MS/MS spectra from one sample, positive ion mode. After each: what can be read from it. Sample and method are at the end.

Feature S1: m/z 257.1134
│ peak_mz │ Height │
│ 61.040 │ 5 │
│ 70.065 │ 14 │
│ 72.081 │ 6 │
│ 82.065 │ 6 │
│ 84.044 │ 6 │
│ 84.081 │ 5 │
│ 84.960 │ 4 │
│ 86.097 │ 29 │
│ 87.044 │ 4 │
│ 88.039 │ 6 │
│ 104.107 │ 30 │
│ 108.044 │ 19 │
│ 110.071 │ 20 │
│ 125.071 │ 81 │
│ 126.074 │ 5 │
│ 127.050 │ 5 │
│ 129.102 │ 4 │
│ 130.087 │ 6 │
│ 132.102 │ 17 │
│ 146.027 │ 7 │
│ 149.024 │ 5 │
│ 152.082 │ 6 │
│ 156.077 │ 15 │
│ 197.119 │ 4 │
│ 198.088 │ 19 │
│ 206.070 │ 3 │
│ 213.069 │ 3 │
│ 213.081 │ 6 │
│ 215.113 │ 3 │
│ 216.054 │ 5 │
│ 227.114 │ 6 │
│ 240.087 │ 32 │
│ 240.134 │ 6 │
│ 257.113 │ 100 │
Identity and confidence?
C11H17N2O5+; most likely C11H16N2O5 as [M+H]+. No structure assigned. Elutes at 0.4 min.
Possible structures for C11H16N2O5 [M+H]+ (probability): 1-(beta-Ribofuranosyl)-1,4-dihydronicotinamide, NC(=O)C1=CN(C2OC(CO)C(O)C2O)C=CC1 0.43; NC(=O)C1=CC=CN(C2OC(CO)C(O)C2O)C1 0.03; none of these 0.54
Fragment ions: 257.113 = C11H17N2O5+ (precursor); 240.087 = C11H14NO5+ (loss of NH3); 149.024 = C8H5O3+; 132.102 = C6H14NO2+; 130.087 = C6H12NO2+; 129.102 = C6H13N2O+; 127.050 = C5H7N2O2+; 125.071 = C6H9N2O+; 108.044 = C6H6NO+; 104.107 = C5H14NO+; 88.039 = C3H6NO2+; 87.044 = C4H7O2+; 86.097 = C5H12N+; 84.081 = C5H10N+; 84.044 = C4H6NO+; 82.065 = C5H8N+; 72.081 = C4H10N+; 70.065 = C4H8N+

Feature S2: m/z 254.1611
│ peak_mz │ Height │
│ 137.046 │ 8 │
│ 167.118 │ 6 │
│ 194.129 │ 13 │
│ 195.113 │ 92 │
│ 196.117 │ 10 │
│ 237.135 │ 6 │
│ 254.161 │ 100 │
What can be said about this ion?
[M+H]+ of C11H19N5O2; a weak lead is Verpacamide A, NC(N)=NCCCC1NC(=O)C2CCCN2C1=O or something close to it. Class: Carboxylic acids and derivatives. Elutes at 0.4 min.
Possible structures for C11H19N5O2 [M+H]+ (probability): Verpacamide A, NC(N)=NCCCC1NC(=O)C2CCCN2C1=O 0.59; none of these 0.41
Fragment ions: 254.161 = C11H20N5O2+ (precursor); 237.135 = C11H17N4O2+ (loss of NH3); 195.113 = C10H15N2O2+ (loss of CH5N3); 194.129 = C10H16N3O+ (loss of CH4N2O); 167.118 = C9H15N2O+ (loss of C2H5N3O); 137.046 = C5H5N4O+

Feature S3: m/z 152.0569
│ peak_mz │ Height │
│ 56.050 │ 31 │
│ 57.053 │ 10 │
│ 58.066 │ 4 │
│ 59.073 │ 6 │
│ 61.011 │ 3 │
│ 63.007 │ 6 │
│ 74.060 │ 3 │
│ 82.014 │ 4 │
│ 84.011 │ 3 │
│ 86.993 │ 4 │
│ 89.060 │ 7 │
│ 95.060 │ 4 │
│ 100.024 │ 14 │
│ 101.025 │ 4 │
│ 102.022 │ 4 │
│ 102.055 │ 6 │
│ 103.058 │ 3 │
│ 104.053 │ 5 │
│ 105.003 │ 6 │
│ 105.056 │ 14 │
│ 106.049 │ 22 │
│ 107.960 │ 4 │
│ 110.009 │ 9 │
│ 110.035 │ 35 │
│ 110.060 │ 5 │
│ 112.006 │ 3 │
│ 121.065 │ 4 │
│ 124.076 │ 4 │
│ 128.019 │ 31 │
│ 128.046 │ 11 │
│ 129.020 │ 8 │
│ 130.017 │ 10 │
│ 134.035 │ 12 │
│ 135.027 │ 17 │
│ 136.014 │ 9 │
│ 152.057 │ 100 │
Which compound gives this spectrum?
Composition C5H6N5O+; not identified further. Elutes at 0.4 min.

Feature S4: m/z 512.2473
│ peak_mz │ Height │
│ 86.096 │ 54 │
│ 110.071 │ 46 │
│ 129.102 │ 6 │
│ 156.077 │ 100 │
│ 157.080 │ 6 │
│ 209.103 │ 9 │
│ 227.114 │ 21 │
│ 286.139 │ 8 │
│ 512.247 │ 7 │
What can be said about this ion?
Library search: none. No confident formula. Small ions: 156.077 C6H10N3O2+, 129.102 C6H13N2O+, 110.071 C5H8N3+, 86.096 C5H12N+. Commonly read as 110.071 (histidine immonium), 86.096 (leucine or isoleucine immonium), though other structures fit. Elutes at 0.4 min.

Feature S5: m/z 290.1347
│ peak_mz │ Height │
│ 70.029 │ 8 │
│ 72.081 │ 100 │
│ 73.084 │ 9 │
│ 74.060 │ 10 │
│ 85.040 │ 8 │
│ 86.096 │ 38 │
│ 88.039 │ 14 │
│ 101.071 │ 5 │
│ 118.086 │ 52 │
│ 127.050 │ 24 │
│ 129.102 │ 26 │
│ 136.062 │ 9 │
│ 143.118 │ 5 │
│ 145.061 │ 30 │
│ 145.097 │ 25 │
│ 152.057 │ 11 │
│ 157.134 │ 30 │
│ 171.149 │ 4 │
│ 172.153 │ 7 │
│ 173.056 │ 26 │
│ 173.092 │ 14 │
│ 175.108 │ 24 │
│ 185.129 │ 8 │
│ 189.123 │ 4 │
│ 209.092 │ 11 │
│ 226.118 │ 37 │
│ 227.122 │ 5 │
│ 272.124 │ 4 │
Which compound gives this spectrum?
[M+H]+ of C11H19N3O6; a weak lead is Asp-Gly-Val, CC(C)C(NC(=O)CNC(=O)C(N)CC(=O)O)C(=O)O or something close to it. Elutes at 0.4 min.
Possible structures for C11H19N3O6 [M+H]+ (probability): Asp-Gly-Val, CC(C)C(NC(=O)CNC(=O)C(N)CC(=O)O)C(=O)O 0.40; Gly-Asp-Val, CC(C)C(NC(=O)C(CC(=O)O)NC(=O)CN)C(=O)O 0.04; none of these 0.56
Fragment ions: 272.124 = C11H18N3O5+ (loss of H2O); 226.118 = C10H16N3O3+ (loss of CH2O2 + H2O); 209.092 = C10H13N2O3+ (loss of CH7NO3); 189.123 = C8H17N2O3+; 185.129 = C9H17N2O2+; 175.108 = C7H15N2O3+; 173.092 = C7H13N2O3+; 173.056 = C6H9N2O4+; 171.149 = C9H19N2O+; 157.134 = C8H17N2O+; 145.097 = C6H13N2O2+; 145.061 = C5H9N2O3+; 143.118 = C7H15N2O+; 129.102 = C6H13N2O+; 127.050 = C5H7N2O2+; 118.086 = C5H12NO2+; 101.071 = C4H9N2O+; 88.039 = C3H6NO2+; 86.096 = C5H12N+; 85.040 = C3H5N2O+; 74.060 = C3H8NO+; 72.081 = C4H10N+; 70.029 = C3H4NO+

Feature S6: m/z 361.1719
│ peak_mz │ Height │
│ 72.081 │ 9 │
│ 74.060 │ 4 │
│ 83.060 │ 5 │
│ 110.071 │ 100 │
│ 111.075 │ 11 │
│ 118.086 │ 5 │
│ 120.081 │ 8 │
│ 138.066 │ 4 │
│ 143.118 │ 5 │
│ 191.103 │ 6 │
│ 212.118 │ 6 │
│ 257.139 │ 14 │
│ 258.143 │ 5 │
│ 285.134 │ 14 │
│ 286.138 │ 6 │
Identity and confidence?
Best ion formula, uncertain: C14H25N4O7+. A better scan would help confirm this. Elutes at 0.5 min.
Fragment ions: 212.118 = C13H14N3+; 191.103 = C7H15N2O4+; 143.118 = C7H15N2O+; 138.066 = C6H8N3O+; 120.081 = C8H10N+; 118.086 = C5H12NO2+; 110.071 = C5H8N3+; 83.060 = C4H7N2+; 74.060 = C3H8NO+; 72.081 = C4H10N+

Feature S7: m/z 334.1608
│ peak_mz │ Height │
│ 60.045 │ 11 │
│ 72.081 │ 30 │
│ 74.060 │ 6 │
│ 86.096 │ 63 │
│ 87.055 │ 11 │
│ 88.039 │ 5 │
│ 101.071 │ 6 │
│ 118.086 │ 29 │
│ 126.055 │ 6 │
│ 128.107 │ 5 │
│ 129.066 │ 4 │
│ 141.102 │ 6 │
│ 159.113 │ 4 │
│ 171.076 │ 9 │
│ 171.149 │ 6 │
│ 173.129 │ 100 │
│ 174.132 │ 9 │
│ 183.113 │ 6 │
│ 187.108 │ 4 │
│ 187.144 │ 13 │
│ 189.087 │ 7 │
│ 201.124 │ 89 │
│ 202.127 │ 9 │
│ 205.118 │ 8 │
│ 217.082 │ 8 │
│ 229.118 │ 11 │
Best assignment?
C13H24N3O7+; most likely C13H23N3O7 as [M+H]+. No structure assigned. Class: Polypeptides. Elutes at 0.5 min.
Possible structures for C13H23N3O7 [M+H]+ (probability): Ser-Leu-Asp, CC(C)CC(NC(=O)C(N)CO)C(=O)NC(CC(=O)O)C(=O)O 0.11; Ser-Ile-Asp, CCC(C)C(NC(=O)C(N)CO)C(=O)NC(CC(=O)O)C(=O)O 0.03; none of these 0.86
Fragment ions: 229.118 = C10H17N2O4+; 217.082 = C8H13N2O5+; 205.118 = C8H17N2O4+; 201.124 = C9H17N2O3+; 189.087 = C7H13N2O4+; 187.144 = C9H19N2O2+; 187.108 = C8H15N2O3+; 183.113 = C9H15N2O2+; 173.129 = C8H17N2O2+; 171.149 = C9H19N2O+; 171.076 = C7H11N2O3+; 159.113 = C7H15N2O2+; 141.102 = C7H13N2O+; 129.066 = C5H9N2O2+; 128.107 = C7H14NO+; 126.055 = C6H8NO2+; 118.086 = C5H12NO2+; 101.071 = C4H9N2O+; 88.039 = C3H6NO2+; 87.055 = C3H7N2O+; 86.096 = C5H12N+; 74.060 = C3H8NO+; 72.081 = C4H10N+; 60.045 = C2H6NO+

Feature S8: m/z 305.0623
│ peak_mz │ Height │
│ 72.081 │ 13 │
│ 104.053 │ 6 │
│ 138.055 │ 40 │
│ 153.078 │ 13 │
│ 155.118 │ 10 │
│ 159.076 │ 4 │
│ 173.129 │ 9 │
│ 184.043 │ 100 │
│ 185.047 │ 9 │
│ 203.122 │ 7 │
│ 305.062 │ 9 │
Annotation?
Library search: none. Tentative formulas, best first: C11H17N2O4S2+, score 0.41. Small ions: 72.081 C4H10N+. Elutes at 0.5 min.

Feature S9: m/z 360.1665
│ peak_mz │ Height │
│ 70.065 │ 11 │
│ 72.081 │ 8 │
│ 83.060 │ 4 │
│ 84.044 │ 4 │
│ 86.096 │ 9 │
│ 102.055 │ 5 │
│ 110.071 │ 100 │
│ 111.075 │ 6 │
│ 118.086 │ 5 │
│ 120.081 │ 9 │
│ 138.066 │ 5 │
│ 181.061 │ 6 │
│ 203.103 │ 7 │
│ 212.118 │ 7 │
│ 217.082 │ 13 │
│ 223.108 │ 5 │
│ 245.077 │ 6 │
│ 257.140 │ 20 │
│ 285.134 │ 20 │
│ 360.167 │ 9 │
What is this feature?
[M+H]+ of C17H21N5O4; probably NC(Cc1cnc[nH]1)C(=O)NC(Cc1ccccc1)C(=O)NCC(=O)O or a near isomer. Class: Polypeptides. Elutes at 0.5 min.
Possible structures for C17H21N5O4 [M+H]+ (probability): NC(Cc1cnc[nH]1)C(=O)NC(Cc1ccccc1)C(=O)NCC(=O)O 0.74; none of these 0.26
Fragment ions: 360.167 = C17H22N5O4+ (precursor); 285.134 = C15H17N4O2+ (loss of C2H5NO2); 257.140 = C14H17N4O+; 223.108 = C11H15N2O3+; 212.118 = C13H14N3+; 203.103 = C8H15N2O4+; 181.061 = C8H9N2O3+; 138.066 = C6H8N3O+; 120.081 = C8H10N+; 118.086 = C5H12NO2+; 110.071 = C5H8N3+; 102.055 = C4H8NO2+; 86.096 = C5H12N+; 84.044 = C4H6NO+; 83.060 = C4H7N2+; 72.081 = C4H10N+; 70.065 = C4H8N+

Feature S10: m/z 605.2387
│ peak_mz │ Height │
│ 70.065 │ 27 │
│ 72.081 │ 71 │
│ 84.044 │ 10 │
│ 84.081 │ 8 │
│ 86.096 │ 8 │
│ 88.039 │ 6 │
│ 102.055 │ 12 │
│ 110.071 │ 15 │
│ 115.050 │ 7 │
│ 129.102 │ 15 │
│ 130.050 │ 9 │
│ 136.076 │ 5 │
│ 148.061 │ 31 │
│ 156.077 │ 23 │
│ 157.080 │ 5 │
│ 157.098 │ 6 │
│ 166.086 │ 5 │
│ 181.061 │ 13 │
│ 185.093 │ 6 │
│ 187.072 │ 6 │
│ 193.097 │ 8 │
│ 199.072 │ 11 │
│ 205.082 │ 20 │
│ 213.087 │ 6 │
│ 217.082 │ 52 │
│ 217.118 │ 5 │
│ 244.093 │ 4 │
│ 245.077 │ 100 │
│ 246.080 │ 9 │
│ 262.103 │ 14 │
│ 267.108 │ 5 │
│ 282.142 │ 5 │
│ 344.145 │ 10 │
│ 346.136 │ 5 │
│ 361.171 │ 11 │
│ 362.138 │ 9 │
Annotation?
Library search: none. No confident formula. Small ions: 157.098 C7H13N2O2+, 156.077 C6H10N3O2+, 148.061 C5H10NO4+, 130.050 C5H8NO3+, 129.102 C6H13N2O+, 115.050 C4H7N2O2+, 110.071 C5H8N3+, 102.055 C4H8NO2+, 88.039 C3H6NO2+, 86.096 C5H12N+, 84.081 C5H10N+, 84.044 C4H6NO+, 72.081 C4H10N+, 70.065 C4H8N+. Commonly read as 70.065 (proline immonium), though other structures fit. Elutes at 0.5 min.

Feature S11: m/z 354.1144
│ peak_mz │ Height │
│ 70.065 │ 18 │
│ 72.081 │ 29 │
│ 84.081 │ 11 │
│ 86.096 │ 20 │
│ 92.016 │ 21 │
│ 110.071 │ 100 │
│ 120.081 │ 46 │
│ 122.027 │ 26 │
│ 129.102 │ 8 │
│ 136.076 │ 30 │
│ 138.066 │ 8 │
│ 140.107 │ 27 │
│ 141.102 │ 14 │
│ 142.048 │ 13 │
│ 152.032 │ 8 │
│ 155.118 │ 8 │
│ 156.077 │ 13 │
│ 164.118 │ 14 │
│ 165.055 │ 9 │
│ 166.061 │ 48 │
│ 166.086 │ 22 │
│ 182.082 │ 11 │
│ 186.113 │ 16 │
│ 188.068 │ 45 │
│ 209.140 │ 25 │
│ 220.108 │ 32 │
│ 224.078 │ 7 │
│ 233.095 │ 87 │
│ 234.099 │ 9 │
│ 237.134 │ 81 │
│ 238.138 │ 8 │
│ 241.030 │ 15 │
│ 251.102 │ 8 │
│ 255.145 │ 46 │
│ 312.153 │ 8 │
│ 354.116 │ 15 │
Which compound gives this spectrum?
C12H24N3O5S2+; most likely C12H23N3O5S2 as [M+H]+. No structure assigned. Class: Carboxylic acids and derivatives. A better scan would help confirm this. Elutes at 0.5 min.
Possible structures for C12H23N3O5S2 [M+H]+ (probability): CC(C)CC(NC(=O)C(N)CSSCC(N)C(=O)O)C(=O)O (in silico) 0.09; CCC(C)C(NC(=O)C(N)CSSCC(N)C(=O)O)C(=O)O (in silico) 0.06; none of these 0.85
Fragment ions: 354.116 = C12H24N3O5S2+ (precursor); 233.095 = C9H17N2O3S+; 224.078 = C8H18NO2S2+; 220.108 = C11H14N3O2+; 186.113 = C9H16NO3+; 182.082 = C9H12NO3+; 166.086 = C9H12NO2+; 166.061 = C7H8N3O2+; 165.055 = C9H9O3+; 164.118 = C9H14N3+; 156.077 = C6H10N3O2+; 155.118 = C8H15N2O+; 152.032 = C3H10N3S2+; 141.102 = C7H13N2O+; 140.107 = C8H14NO+; 138.066 = C6H8N3O+; 136.076 = C8H10NO+; 129.102 = C6H13N2O+; 122.027 = C3H8NO2S+; 120.081 = C8H10N+; 110.071 = C5H8N3+; 92.016 = C2H6NOS+; 86.096 = C5H12N+; 84.081 = C5H10N+; 72.081 = C4H10N+; 70.065 = C4H8N+

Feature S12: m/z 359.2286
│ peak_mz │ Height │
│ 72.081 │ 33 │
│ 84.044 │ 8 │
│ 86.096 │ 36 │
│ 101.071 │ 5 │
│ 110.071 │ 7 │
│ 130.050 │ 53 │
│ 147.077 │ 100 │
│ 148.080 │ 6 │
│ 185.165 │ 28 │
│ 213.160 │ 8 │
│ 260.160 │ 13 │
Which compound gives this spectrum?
C16H31N4O5+; most likely C16H30N4O5 as [M+H]+. No structure assigned. Class: Polypeptides. Elutes at 0.5 min.
Possible structures for C16H30N4O5 [M+H]+ (probability): Val-Leu-Gln, CC(C)CC(NC(=O)C(N)C(C)C)C(=O)NC(CCC(N)=O)C(=O)O 0.21; Val-Ile-Gln, CCC(C)C(NC(=O)C(N)C(C)C)C(=O)NC(CCC(N)=O)C(=O)O 0.12; none of these 0.67
Fragment ions: 260.160 = C11H22N3O4+ (loss of C5H9NO); 213.160 = C11H21N2O2+; 185.165 = C10H21N2O+; 147.077 = C5H11N2O3+; 130.050 = C5H8NO3+; 110.071 = C5H8N3+; 101.071 = C4H9N2O+; 86.096 = C5H12N+; 84.044 = C4H6NO+; 72.081 = C4H10N+

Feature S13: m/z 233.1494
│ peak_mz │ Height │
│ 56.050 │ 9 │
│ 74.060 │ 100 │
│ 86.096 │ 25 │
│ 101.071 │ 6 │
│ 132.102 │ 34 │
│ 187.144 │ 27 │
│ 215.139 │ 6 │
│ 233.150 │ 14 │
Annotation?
C10H21N2O4+; most likely C10H20N2O4 as [M+H]+. No structure assigned. Class: Carboxylic acids and derivatives. Elutes at 0.5 min.
Possible structures for C10H20N2O4 [M+H]+ (probability): Threonylleucine, CC(C)CC(NC(=O)C(N)C(C)O)C(=O)O 0.30; Thr-Ile, CCC(C)C(NC(=O)C(N)C(C)O)C(=O)O 0.10; none of these 0.60
Fragment ions: 233.150 = C10H21N2O4+ (precursor); 215.139 = C10H19N2O3+ (loss of H2O); 187.144 = C9H19N2O2+ (loss of CH2O2); 132.102 = C6H14NO2+; 101.071 = C4H9N2O+; 86.096 = C5H12N+; 74.060 = C3H8NO+; 56.050 = C3H6N+

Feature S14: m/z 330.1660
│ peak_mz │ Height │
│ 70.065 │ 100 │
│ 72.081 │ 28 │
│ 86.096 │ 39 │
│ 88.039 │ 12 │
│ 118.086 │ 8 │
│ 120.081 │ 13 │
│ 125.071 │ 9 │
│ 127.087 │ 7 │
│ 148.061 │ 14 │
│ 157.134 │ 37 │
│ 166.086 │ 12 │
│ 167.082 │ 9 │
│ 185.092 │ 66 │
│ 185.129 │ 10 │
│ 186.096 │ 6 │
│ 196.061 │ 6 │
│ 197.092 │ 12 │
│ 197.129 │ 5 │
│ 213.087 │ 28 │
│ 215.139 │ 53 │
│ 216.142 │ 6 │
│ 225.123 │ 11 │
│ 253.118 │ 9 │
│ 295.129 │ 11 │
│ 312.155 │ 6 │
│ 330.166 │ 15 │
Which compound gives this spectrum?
[M+H]+ of C14H23N3O6; a weak lead is Asp-Pro-Val, CC(C)C(NC(=O)C1CCCN1C(=O)C(N)CC(=O)O)C(=O)O or something close to it. Class: Carboxylic acids and derivatives. Elutes at 0.5 min.
Possible structures for C14H23N3O6 [M+H]+ (probability): Asp-Pro-Val, CC(C)C(NC(=O)C1CCCN1C(=O)C(N)CC(=O)O)C(=O)O 0.64; none of these 0.36
Fragment ions: 330.166 = C14H24N3O6+ (precursor); 312.155 = C14H22N3O5+ (loss of H2O); 295.129 = C14H19N2O5+ (loss of H2O + NH3); 253.118 = C12H17N2O4+ (loss of C2H7NO2); 225.123 = C11H17N2O3+; 215.139 = C10H19N2O3+; 213.087 = C9H13N2O4+; 197.129 = C10H17N2O2+; 197.092 = C9H13N2O3+; 196.061 = C9H10NO4+; 185.129 = C9H17N2O2+; 185.092 = C8H13N2O3+; 167.082 = C8H11N2O2+; 166.086 = C9H12NO2+; 157.134 = C8H17N2O+; 148.061 = C5H10NO4+; 127.087 = C6H11N2O+; 125.071 = C6H9N2O+; 120.081 = C8H10N+; 118.086 = C5H12NO2+; 88.039 = C3H6NO2+; 86.096 = C5H12N+; 72.081 = C4H10N+; 70.065 = C4H8N+

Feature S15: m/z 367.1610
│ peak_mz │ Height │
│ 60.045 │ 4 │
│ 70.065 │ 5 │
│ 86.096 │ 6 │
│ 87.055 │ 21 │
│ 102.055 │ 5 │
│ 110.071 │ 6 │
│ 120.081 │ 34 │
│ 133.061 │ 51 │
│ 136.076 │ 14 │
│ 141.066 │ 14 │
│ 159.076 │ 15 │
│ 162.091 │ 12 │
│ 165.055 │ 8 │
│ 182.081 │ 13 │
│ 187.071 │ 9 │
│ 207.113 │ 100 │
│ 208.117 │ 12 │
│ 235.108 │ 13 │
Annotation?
[M+H]+ of C16H22N4O6; a weak lead is Ser-Phe-Asn, NC(=O)CC(NC(=O)C(Cc1ccccc1)NC(=O)C(N)CO)C(=O)O or something close to it. Class: Polypeptides. Elutes at 0.6 min.
Possible structures for C16H22N4O6 [M+H]+ (probability): Ser-Phe-Asn, NC(=O)CC(NC(=O)C(Cc1ccccc1)NC(=O)C(N)CO)C(=O)O 0.55; none of these 0.45
Fragment ions: 235.108 = C12H15N2O3+; 207.113 = C11H15N2O2+; 187.071 = C7H11N2O4+; 182.081 = C9H12NO3+; 165.055 = C9H9O3+; 162.091 = C10H12NO+; 159.076 = C6H11N2O3+; 141.066 = C6H9N2O2+; 136.076 = C8H10NO+; 133.061 = C4H9N2O3+; 120.081 = C8H10N+; 110.071 = C5H8N3+; 102.055 = C4H8NO2+; 87.055 = C3H7N2O+; 86.096 = C5H12N+; 70.065 = C4H8N+; 60.045 = C2H6NO+

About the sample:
Organism or sample type: Homo sapiens
MS platform: Q Exactive
Study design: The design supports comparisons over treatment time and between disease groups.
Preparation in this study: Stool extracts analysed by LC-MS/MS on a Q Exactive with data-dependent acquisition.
Run details: material: feces; time: week 0; clinical group: inflammatory bowel disease
Title: Untargeted Metabolomics Samples UCSD
Repository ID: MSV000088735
